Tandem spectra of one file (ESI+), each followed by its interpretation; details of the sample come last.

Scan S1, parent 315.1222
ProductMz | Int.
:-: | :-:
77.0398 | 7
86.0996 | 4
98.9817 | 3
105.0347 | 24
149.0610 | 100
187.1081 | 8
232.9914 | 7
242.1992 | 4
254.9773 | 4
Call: Ion formula C18H19O5+; adduct and structure open. A better scan would help confirm this. RT = 40 s

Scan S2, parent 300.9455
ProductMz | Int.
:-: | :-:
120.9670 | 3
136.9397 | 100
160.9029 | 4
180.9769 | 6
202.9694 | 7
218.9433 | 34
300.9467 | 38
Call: Likely inorganic or metal-containing ion. RT = 28 s

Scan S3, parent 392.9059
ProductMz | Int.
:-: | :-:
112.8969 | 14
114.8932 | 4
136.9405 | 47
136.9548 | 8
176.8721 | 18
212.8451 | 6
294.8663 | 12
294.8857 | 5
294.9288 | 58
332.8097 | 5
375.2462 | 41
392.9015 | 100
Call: Likely inorganic or metal-containing ion. RT = 29 s

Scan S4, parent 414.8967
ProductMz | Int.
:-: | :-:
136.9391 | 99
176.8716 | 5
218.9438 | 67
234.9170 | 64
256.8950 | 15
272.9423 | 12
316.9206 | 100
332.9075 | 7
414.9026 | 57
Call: Likely inorganic or metal-containing ion. RT = 29 s

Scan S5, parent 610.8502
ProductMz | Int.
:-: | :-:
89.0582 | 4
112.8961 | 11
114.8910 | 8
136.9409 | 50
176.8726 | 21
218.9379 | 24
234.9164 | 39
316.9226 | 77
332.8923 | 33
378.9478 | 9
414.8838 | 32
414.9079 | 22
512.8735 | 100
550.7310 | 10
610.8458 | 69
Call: Likely inorganic or metal-containing ion. RT = 27 s

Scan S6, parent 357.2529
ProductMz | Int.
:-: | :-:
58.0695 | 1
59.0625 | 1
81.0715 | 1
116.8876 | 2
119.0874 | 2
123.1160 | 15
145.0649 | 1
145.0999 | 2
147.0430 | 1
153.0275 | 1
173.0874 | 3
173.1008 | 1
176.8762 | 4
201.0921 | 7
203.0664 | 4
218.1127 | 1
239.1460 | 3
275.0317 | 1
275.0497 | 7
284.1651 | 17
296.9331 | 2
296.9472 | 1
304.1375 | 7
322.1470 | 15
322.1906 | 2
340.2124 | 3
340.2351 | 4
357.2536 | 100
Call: Best ion formula, uncertain: C22H33N2O2+. RT = 30 s

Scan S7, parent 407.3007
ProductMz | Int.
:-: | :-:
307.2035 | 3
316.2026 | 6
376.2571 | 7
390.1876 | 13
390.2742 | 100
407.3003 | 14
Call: Best ion formula, uncertain: C22H39N4O3+. RT = 33 s.
Peak assignments: 407.3003: precursor | 390.2742: C22H36N3O3+ (NH3 lost)

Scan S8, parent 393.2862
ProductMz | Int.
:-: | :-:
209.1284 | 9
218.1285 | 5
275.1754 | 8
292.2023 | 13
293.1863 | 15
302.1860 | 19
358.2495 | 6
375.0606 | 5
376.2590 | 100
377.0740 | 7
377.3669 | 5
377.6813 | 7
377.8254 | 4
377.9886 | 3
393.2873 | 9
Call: Tentatively CC(C)(C)C(=O)Nc1cc(NC(=O)C(C)(C)C)cc(NC(=O)C(C)(C)C)c1 (C21H33N3O3, [M+NH4]+). Class: Benzene and substituted derivatives. RT = 37 s.
Peak assignments: 393.2873: precursor | 376.2590: C21H34N3O3+ (NH3 lost) | 358.2495: C21H32N3O2+ (H2O + NH3 lost) | 302.1860: C19H26O3+• | 293.1863: C16H25N2O3+ | 292.2023: C16H26N3O2+ | 275.1754: C16H23N2O2+ | 218.1285: C12H16N3O+ | 209.1284: C11H17N2O2+
Ranked candidates for C21H33N3O3 [M+NH4]+: CC(C)(C)C(=O)Nc1cc(NC(=O)C(C)(C)C)cc(NC(=O)C(C)(C)C)c1 (0.63) | N-[3,5-bis(2-methylbutanoylamino)phenyl]-2-methylbutanamide, CCC(C)C(=O)Nc1cc(NC(=O)C(C)CC)cc(NC(=O)C(C)CC)c1 (0.05) | something else (0.32)

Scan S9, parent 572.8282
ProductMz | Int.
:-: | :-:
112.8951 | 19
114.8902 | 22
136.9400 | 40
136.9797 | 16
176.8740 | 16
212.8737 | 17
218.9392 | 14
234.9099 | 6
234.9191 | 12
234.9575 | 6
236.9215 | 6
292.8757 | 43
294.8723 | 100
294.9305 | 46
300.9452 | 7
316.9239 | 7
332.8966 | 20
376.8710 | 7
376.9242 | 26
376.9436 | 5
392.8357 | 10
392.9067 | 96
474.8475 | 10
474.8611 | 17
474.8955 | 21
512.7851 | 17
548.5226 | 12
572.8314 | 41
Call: Likely inorganic or metal-containing ion. RT = 26 s

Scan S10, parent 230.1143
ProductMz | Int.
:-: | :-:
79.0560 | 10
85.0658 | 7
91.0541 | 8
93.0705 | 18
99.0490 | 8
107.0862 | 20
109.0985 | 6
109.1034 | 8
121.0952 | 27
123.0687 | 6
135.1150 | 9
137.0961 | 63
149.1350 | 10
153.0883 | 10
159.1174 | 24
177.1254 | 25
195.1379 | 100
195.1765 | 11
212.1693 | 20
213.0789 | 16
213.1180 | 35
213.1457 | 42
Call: Best ion formula, uncertain: C9H21KNO3+. This ion alone may not settle the call. RT = 27 s

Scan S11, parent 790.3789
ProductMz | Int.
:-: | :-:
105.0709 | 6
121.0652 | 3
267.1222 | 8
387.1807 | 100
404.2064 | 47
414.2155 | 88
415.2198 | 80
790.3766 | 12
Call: Likely formula C22H26O6 ([2M+NH4]+, ion C44H56NO12+). This ion alone may not settle the call. RT = 32 s.
Peak assignments: 790.3766: precursor | 404.2064: C22H30NO6+ | 387.1807: C22H27O6+ | 267.1222: C14H19O5+ | 105.0709: C8H9+

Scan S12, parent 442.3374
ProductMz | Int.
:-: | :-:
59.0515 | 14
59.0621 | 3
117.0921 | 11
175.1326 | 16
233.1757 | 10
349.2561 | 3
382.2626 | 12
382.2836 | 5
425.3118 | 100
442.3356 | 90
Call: [M+NH4]+ of C21H44O8; probably PPG (7), CC(O)COC(C)COC(C)COC(C)COC(C)COC(C)COC(C)CO or a near isomer. Class: Organooxygen compounds. RT = 34 s.
Peak assignments: 442.3356: precursor | 425.3118: C21H45O8+ (NH3 lost) | 233.1757: C12H25O4+ | 175.1326: C9H19O3+ | 117.0921: C6H13O2+
Ranked candidates for C21H44O8 [M+NH4]+: PPG (7), CC(O)COC(C)COC(C)COC(C)COC(C)COC(C)COC(C)CO (0.41) | CC(O)COCC(C)OCC(C)OCC(C)OCC(C)OCC(C)OCC(C)O (0.07) | OCCCOCCCOCCCOCCCOCCCOCCCOCCCO (0.06) | something else (0.46)

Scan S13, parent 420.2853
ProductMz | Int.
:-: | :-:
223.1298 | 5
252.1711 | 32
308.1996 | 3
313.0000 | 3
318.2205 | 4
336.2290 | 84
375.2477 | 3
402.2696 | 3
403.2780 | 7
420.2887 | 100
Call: Likely formula C23H37N3O4 ([M+H]+, ion C23H38N3O4+). RT = 43 s.
Peak assignments: 420.2887: precursor | 336.2290: C18H30N3O3+ (C5H8O lost) | 252.1711: C13H22N3O2+

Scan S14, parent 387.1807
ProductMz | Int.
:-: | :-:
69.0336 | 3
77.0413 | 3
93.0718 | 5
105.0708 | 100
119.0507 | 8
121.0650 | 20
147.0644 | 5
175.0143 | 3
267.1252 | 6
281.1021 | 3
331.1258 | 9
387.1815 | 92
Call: Likely formula C22H26O6 ([M+H]+, ion C22H27O6+). RT = 40 s.
Peak assignments: 387.1815: precursor | 147.0644: C6H11O4+ | 121.0650: C8H9O+ | 105.0708: C8H9+
Ranked candidates for C22H26O6 [M+H]+: Cc1ccc(C2OC3COC(c4ccc(C)cc4)OC3C(C(O)CO)O2)cc1 (0.51) | Cc1ccc(C2OCC(C(O)C(O)C3COC(c4ccc(C)cc4)O3)O2)cc1 (0.05) | something else (0.44)

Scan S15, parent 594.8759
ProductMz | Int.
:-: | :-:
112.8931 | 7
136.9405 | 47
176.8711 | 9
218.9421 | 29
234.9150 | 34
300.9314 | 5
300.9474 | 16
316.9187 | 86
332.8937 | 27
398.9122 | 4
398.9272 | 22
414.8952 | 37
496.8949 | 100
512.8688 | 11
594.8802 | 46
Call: Likely inorganic or metal-containing ion. RT = 26 s

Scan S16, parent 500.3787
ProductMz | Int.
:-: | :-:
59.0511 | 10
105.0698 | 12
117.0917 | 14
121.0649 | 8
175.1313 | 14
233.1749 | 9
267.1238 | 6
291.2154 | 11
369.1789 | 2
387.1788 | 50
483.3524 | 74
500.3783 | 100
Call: Likely PPG (8), CC(O)COC(C)COC(C)COC(C)COC(C)COC(C)COC(C)COC(C)CO (C24H50O9, [M+NH4]+). Class: Organooxygen compounds. RT = 31 s.
Peak assignments: 500.3783: precursor | 483.3524: C24H51O9+ (NH3 lost) | 233.1749: C12H25O4+ | 121.0649: C8H9O+ | 117.0917: C6H13O2+ | 105.0698: C8H9+
Ranked candidates for C24H50O9 [M+NH4]+: PPG (8), CC(O)COC(C)COC(C)COC(C)COC(C)COC(C)COC(C)COC(C)CO (0.71) | CC(O)COC(C)COC(C)COC(C)COCC(C)OCC(C)OCC(C)OCC(C)O (0.08) | OCCCOCCCOCCCOCCCOCCCOCCCOCCCOCCCO (0.04) | something else (0.17)

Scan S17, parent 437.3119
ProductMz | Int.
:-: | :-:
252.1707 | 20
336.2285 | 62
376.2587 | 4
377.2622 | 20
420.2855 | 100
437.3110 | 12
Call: Best ion formula, uncertain: C23H41N4O4+. RT = 41 s.
Peak assignments: 437.3110: precursor | 420.2855: C23H38N3O4+ (NH3 lost) | 376.2587: C21H34N3O3+ (C2H7NO lost) | 336.2285: C18H30N3O3+ | 252.1707: C13H22N3O2+

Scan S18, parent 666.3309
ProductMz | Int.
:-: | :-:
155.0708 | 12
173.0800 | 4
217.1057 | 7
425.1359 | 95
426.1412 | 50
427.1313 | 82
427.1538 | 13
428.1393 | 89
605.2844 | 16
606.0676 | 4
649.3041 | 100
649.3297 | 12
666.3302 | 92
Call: Best ion formula, uncertain: C30H52NO15+. Class: Carboxylic acids and derivatives. A better scan would help confirm this. RT = 29 s.
Peak assignments: 666.3302: precursor | 649.3297: C30H51NO14+• | 649.3041: C30H49O15+ (NH3 lost) | 605.2844: C28H45O14+ (C2H7NO lost) | 428.1393: C15H26NO13+ | 427.1313: C15H25NO13+• | 173.0800: C8H13O4+ | 155.0708: C8H11O3+

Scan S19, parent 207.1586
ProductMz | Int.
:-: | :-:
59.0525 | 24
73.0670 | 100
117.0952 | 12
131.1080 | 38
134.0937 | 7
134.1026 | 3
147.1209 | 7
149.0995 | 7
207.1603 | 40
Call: Ion formula C10H23O4+; adduct and structure open. This ion alone may not settle the call. Much of the strong signal is not assigned to this ion. RT = 30 s

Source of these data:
Sample origin: Mus musculus
Sample: health: control; material: Sciatic Nerve; genotype: db/m control; method: positive ion mode
Study: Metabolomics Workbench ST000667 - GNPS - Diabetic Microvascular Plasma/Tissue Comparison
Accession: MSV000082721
